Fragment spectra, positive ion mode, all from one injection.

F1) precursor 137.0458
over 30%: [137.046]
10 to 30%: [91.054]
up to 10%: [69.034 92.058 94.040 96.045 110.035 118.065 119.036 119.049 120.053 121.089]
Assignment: Ion formula C5H5N4O+; adduct and structure open. Retention time: 0.5 min.

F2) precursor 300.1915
over 30%: [70.065 [C4H8N+] 86.097 [C5H12N+] 183.149 [C10H19N2O+] 187.108 [C8H15N2O3+]]
10 to 30%: [84.081 [C5H10N+]]
up to 10%: [72.081 [C4H10N+] 84.044 [C4H6NO+] 110.071 [C5H8N3+] 121.895 129.102 [C6H13N2O+] 211.867 300.190 [C14H26N3O4+ precursor]]
Assignment: C14H26N3O4+; most likely C14H25N3O4 as [M+H]+. No structure assigned. Confidence 0.99. Retention time: 0.6 min.
Chance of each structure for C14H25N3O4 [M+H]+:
- Ile-Pro-Ala, CCC(C)C(N)C(=O)N1CCCC1C(=O)NC(C)C(=O)O 0.16
- Leu-Pro-Ala, CC(C)CC(N)C(=O)N1CCCC1C(=O)NC(C)C(=O)O 0.11
- other 0.73

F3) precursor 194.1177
over 30%: [135.044 [C8H7O2+ (loss of C3H9N)] 194.118 [C11H16NO2+ precursor]]
10 to 30%: [58.066 [C3H8N+] 135.092]
up to 10%: [107.049 136.095 148.112]
Assignment: [M]+ of C11H16NO2; best candidate, uncertain: (4-carboxyphenyl)methyl-trimethylazanium, C[N+](C)(C)Cc1ccc(C(=O)O)cc1. Confidence 0.55. Retention time: 0.7 min.
Chance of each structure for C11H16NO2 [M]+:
- (4-carboxyphenyl)methyl-trimethylazanium, C[N+](C)(C)Cc1ccc(C(=O)O)cc1 0.55
- (3-carboxyphenyl)methyl-trimethylazanium, C[N+](C)(C)Cc1cccc(C(=O)O)c1 0.06
- other 0.39

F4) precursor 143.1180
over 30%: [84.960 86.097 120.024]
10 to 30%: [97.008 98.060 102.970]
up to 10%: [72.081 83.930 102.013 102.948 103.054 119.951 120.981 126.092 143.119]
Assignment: C7H15N2O+; most likely C7H14N2O as [M+H]+. No structure assigned. Much of the strong signal is not assigned to this ion. Retention time: 0.7 min.

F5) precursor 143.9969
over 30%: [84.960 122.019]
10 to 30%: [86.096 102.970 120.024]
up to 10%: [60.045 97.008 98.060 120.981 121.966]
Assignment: Reads as inorganic or metal-containing ion. This scan alone may not settle the call. Confidence 0.78. Retention time: 0.8 min.

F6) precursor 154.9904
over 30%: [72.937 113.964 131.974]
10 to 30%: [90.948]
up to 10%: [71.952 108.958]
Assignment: Reads as inorganic or metal-containing ion. Confidence 0.80. Retention time: 0.8 min.

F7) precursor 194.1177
over 30%: [135.044 [C8H7O2+ (loss of C3H9N)] 194.118 [C11H16NO2+ precursor]]
10 to 30%: [58.066 [C3H8N+]]
up to 10%: [107.049 [C7H7O+ (loss of C4H9NO)] 136.048]
Assignment: [M]+ of C11H16NO2; best candidate, uncertain: (4-carboxyphenyl)methyl-trimethylazanium, C[N+](C)(C)Cc1ccc(C(=O)O)cc1. Confidence 0.58. Retention time: 0.8 min.
Chance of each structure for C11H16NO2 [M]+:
- (4-carboxyphenyl)methyl-trimethylazanium, C[N+](C)(C)Cc1ccc(C(=O)O)cc1 0.58
- (3-carboxyphenyl)methyl-trimethylazanium, C[N+](C)(C)Cc1cccc(C(=O)O)c1 0.06
- other 0.36

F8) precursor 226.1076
over 30%: [126.055 [C6H8NO2+] 157.061 226.108 [C11H16NO4+ precursor]]
10 to 30%: [55.055 [C4H7+] 86.096 [C5H12N+] 97.028 [C5H5O2+] 101.060 [C5H9O2+]]
up to 10%: [70.065 [C4H8N+] 83.049 [C5H7O+] 114.055 [C5H8NO2+] 129.066]
Assignment: Best ion formula, uncertain: C11H16NO4+. Confidence 0.63. Retention time: 1.0 min.
Chance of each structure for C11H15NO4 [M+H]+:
- 5-(3-hydroxy-2-methyl-4-oxo-1-pyridinyl)pentanoic acid, Cc1c(O)c(=O)ccn1CCCCC(=O)O 0.35
- other 0.65

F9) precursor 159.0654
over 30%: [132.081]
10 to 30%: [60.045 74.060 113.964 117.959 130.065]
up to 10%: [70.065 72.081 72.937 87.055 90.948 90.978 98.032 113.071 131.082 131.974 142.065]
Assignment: Best ion formula, uncertain: C7H11O4+. This scan alone may not settle the call. Much of the strong signal is not assigned to this ion. Retention time: 1.0 min.

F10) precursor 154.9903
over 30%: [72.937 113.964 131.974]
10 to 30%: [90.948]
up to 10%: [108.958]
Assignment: Reads as inorganic or metal-containing ion. Confidence 0.80. Retention time: 1.0 min.

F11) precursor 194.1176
over 30%: [135.044 [C8H7O2+ (loss of C3H9N)] 194.117 [C11H16NO2+ precursor]]
10 to 30%: [58.066 [C3H8N+]]
up to 10%: [107.049 [C7H7O+ (loss of C4H9NO)] 136.048]
Assignment: [M]+ of C11H16NO2; best candidate, uncertain: (4-carboxyphenyl)methyl-trimethylazanium, C[N+](C)(C)Cc1ccc(C(=O)O)cc1. Confidence 0.58. Retention time: 1.0 min.
Chance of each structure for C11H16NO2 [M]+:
- (4-carboxyphenyl)methyl-trimethylazanium, C[N+](C)(C)Cc1ccc(C(=O)O)cc1 0.58
- (3-carboxyphenyl)methyl-trimethylazanium, C[N+](C)(C)Cc1cccc(C(=O)O)c1 0.06
- other 0.36

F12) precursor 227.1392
over 30%: [157.061 [C6H9N2O3+ (loss of C5H10)]]
10 to 30%: [86.096 [C5H12N+] 97.028 [C5H5O2+] 126.055 [C6H8NO2+] 129.066 [C5H9N2O2+ (loss of C6H10O)]]
up to 10%: [55.055 [C4H7+] 69.033 86.060 [C4H8NO+] 101.060 [C5H9O2+] 114.055 [C5H8NO2+] 127.059 132.065 227.140 [C11H19N2O3+ precursor]]
Assignment: [M+H]+ of C11H18N2O3; best candidate, uncertain: pentobarbital, CCCC(C)C1(CC)C(=O)NC(=O)NC1=O. Confidence 0.62. Retention time: 1.0 min.
Chance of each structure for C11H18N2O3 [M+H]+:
- pentobarbital, CCCC(C)C1(CC)C(=O)NC(=O)NC1=O 0.62
- Amobarbital, CCC1(CCC(C)C)C(=O)N=C(O)NC1=O 0.14
- 5-ethyl-5-pentan-3-yl-1,3-diazinane-2,4,6-trione, CCC(CC)C1(CC)C(=O)NC(=O)NC1=O 0.08
- other 0.16

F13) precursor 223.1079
over 30%: [120.081 [C8H10N+] 166.086 [C9H12NO2+ (loss of C2H3NO)]]
10 to 30%: [165.054 [C9H9O3+ (loss of C2H6N2)] 205.086]
up to 10%: [107.005 107.915 172.986]
Assignment: [M+H]+ of C11H14N2O3; a weak lead is Glycyl-phenylalanine, NCC(=O)NC(Cc1ccccc1)C(=O)O or something close to it. Class: Carboxylic acids and derivatives. Confidence 0.55. Retention time: 1.0 min.
Chance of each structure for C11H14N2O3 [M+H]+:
- Glycyl-phenylalanine, NCC(=O)NC(Cc1ccccc1)C(=O)O 0.55
- 2-(methylcarbamoylamino)-3-phenylpropanoic acid, CNC(=O)NC(Cc1ccccc1)C(=O)O 0.03
- other 0.42

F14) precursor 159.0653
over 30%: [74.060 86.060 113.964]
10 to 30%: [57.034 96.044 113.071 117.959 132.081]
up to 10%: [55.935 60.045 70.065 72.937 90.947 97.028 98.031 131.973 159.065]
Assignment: Best ion formula, uncertain: C7H11O4+. This scan alone may not settle the call. Much of the strong signal is not assigned to this ion. Retention time: 1.1 min.

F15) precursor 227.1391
over 30%: [157.061 [C6H9N2O3+ (loss of C5H10)]]
10 to 30%: [86.097 [C5H12N+] 97.028 [C5H5O2+] 126.055 [C6H8NO2+] 129.066 [C5H9N2O2+ (loss of C6H10O)]]
up to 10%: [55.055 86.060 [C4H8NO+] 101.060 [C5H9O2+] 114.055 [C5H8NO2+] 132.066 158.064 227.139 [C11H19N2O3+ precursor]]
Assignment: [M+H]+ of C11H18N2O3; best candidate, uncertain: pentobarbital, CCCC(C)C1(CC)C(=O)NC(=O)NC1=O. Confidence 0.62. Retention time: 1.2 min.
Chance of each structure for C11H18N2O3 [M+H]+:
- pentobarbital, CCCC(C)C1(CC)C(=O)NC(=O)NC1=O 0.62
- Amobarbital, CCC1(CCC(C)C)C(=O)N=C(O)NC1=O 0.14
- 5-ethyl-5-pentan-3-yl-1,3-diazinane-2,4,6-trione, CCC(CC)C1(CC)C(=O)NC(=O)NC1=O 0.08
- other 0.16

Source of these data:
Organism: Rattus
Acquired on: Q Exactive
Preparation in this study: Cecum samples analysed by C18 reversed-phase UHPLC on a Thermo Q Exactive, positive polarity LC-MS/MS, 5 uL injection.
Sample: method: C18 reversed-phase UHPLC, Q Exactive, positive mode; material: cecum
Study: SEED - Rat Cecum
